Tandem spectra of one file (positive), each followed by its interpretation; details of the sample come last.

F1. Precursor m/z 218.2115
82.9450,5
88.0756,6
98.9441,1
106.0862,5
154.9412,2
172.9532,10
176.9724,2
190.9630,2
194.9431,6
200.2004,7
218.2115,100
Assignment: Tentative composition C12H28NO2+. Retention 5.3 min.

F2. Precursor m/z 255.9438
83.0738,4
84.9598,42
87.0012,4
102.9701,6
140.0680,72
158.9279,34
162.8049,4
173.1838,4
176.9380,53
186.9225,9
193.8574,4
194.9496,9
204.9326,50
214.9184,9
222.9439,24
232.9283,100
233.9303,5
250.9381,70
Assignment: Likely inorganic or metal-containing ion. Retention 5.1 min.

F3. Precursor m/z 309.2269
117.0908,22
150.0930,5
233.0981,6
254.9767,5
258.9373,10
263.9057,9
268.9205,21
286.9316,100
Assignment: Ion formula C15H33O6+; adduct and structure open. A better scan would help confirm this. Much of the strong signal is not assigned to this ion. Retention 5.4 min.

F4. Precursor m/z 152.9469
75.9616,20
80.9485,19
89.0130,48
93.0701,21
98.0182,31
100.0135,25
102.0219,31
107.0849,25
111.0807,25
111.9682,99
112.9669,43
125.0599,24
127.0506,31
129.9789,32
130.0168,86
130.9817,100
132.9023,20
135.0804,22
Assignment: Formula: undetermined. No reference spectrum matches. Retention 5.3 min.

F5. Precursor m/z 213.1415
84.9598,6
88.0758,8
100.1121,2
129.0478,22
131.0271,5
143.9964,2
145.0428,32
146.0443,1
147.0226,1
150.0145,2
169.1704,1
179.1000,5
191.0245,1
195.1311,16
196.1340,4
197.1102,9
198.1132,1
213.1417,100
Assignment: Mass differences fit H2O to 195.1311. Formula: undetermined. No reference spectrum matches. Retention 5.4 min.

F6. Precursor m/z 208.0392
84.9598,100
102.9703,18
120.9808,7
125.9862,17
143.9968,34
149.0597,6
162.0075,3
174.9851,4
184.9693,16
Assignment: Probably not a sample metabolite as such: calcium adduct ion, CaC7H10N3O2+. A better scan would help confirm this. Retention 5.3 min.

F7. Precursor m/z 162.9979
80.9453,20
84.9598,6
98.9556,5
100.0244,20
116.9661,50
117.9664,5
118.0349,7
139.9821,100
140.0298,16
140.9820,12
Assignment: Likely inorganic or metal-containing ion. Retention 5.3 min.

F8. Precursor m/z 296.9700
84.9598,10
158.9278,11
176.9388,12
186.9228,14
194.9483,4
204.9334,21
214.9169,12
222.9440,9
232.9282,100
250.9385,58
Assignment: Likely inorganic or metal-containing ion. Retention 5.4 min.

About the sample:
Acquired on: Q Exactive
Method: positive mode
Run type: blank
Data set: Marine DOM Hawaii K-Bay Survey
Tags: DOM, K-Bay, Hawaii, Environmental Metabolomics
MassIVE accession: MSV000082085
